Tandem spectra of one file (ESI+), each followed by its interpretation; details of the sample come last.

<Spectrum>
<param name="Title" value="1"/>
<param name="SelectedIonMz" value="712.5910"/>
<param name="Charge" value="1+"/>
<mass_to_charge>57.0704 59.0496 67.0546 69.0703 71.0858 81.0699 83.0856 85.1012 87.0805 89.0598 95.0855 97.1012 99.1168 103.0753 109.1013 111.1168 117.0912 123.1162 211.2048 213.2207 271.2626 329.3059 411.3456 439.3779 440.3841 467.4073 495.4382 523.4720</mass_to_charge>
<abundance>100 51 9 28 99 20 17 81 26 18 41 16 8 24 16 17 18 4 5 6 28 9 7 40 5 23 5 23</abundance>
<annotation>"C4H9+" "C3H7O+" "C5H7+" "C5H9+" "C5H11+" "C6H9+" "C6H11+" "C6H13+" "C5H11O+" "" "C7H11+" "C7H13+" "C7H15+" "C5H11O2+" "C8H13+" "C8H15+" "C6H13O2+" "C9H15+" "C14H27O+" "C14H29O+" "C17H35O2+" "C20H41O3+" "" "" "" "" "" ""</annotation>
</Spectrum>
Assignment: Ion formula probably C38H82NO10+. Retention 9.6 min.
Candidates for C38H78O10 [M+NH4]+, with the chance of each: CCCCCCCCCCCCCCOCC(C)OCC(C)OCC(C)OCC(C)OCC(C)OCC(C)OCCOCCOCCO (11%) | CCCCCCCCCCCOCC(C)OCC(C)OCC(C)OCC(C)OCC(C)OCC(C)OCC(C)OCC(C)OCC(C)O (in silico) (4%) | something else (85%)

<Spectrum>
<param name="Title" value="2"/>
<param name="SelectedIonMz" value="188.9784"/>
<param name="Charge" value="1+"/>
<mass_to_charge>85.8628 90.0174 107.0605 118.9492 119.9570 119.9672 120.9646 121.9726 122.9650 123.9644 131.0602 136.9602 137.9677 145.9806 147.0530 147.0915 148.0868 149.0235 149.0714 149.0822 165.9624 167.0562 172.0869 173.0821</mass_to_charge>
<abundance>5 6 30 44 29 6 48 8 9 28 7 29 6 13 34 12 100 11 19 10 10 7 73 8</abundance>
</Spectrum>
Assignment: Reads as inorganic or metal-containing ion. A better scan would help confirm this. Retention 9.7 min.

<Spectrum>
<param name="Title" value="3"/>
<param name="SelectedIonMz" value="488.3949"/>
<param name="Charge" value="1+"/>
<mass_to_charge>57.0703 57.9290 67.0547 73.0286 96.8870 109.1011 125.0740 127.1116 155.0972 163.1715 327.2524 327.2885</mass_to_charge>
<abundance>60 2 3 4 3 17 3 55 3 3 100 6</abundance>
<annotation>"C4H9+" "" "" "C3H5O2+" "" "C8H13+" "" "C8H15O+" "" "" "C19H35O4+" "C20H39O3+"</annotation>
</Spectrum>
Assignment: Ion formula probably C27H54NO6+. Retention 9.6 min.

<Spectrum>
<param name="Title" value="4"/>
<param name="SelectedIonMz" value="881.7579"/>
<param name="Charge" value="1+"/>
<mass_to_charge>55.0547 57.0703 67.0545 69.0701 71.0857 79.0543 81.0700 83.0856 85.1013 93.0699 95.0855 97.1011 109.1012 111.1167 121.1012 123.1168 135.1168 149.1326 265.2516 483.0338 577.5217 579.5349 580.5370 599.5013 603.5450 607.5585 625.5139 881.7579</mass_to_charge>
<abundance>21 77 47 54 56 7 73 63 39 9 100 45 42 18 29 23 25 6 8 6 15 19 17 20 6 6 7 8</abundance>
<annotation>"C4H7+" "C4H9+" "C5H7+" "C5H9+" "C5H11+" "C6H7+" "C6H9+" "C6H11+" "C6H13+" "C7H9+" "C7H11+" "C7H13+" "C8H13+" "C8H15+" "C9H13+" "C9H15+" "C10H15+" "C11H17+" "C18H33O+" "" "" "C37H71O4+" "" "" "C41H72NaO+" "" "C39H70NaO4+" "precursor"</annotation>
</Spectrum>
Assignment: C55H102NaO6+; most likely C55H102O6 as [M+Na]+. No structure assigned. Retention 9.7 min.

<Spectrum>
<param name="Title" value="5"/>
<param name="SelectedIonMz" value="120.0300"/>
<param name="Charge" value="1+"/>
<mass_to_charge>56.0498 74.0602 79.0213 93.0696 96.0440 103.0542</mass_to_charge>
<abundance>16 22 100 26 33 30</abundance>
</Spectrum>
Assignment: Not annotated. Retention 9.7 min.

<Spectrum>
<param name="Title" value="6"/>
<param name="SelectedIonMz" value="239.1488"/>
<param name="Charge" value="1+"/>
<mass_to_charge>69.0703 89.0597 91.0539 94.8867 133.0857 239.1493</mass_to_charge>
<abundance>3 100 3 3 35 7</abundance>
<annotation>"" "C4H9O2+" "" "" "C6H13O3+" "precursor"</annotation>
</Spectrum>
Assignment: [M+H]+ of C10H22O6; best candidate, uncertain: pentaethylene glycol, OCCOCCOCCOCCOCCO. Retention 9.6 min.
Candidates for C10H22O6 [M+H]+, with the chance of each: pentaethylene glycol, OCCOCCOCCOCCOCCO (65%) | something else (35%)

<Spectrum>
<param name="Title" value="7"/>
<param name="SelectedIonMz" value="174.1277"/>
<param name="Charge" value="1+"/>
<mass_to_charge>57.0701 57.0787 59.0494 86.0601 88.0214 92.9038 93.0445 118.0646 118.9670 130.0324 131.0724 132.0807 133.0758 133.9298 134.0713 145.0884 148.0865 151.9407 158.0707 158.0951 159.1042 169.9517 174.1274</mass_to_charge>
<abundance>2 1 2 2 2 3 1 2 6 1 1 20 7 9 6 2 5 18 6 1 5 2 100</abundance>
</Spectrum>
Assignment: [M+H]+ of C12H15N; best candidate, uncertain: 2,2,4-Trimethyl-1,2-dihydroquinoline, CC1=CC(C)(C)Nc2ccccc21. Retention 9.6 min.

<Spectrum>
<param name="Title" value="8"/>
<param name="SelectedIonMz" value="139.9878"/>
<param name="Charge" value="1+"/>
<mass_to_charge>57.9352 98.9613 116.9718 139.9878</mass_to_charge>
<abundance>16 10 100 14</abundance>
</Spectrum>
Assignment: Reads as inorganic or metal-containing ion. Retention 9.7 min.

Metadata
Sample origin: Escherichia coli
MS platform: Q Exactive
Preparation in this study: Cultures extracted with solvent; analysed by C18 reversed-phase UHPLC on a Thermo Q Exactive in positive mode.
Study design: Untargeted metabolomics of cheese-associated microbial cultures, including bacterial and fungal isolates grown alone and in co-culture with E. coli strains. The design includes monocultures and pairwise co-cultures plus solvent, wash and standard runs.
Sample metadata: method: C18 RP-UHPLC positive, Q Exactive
Title: cheese cultures - Jan 2018
Tags: cheese, bacteria, fungi, untargeted
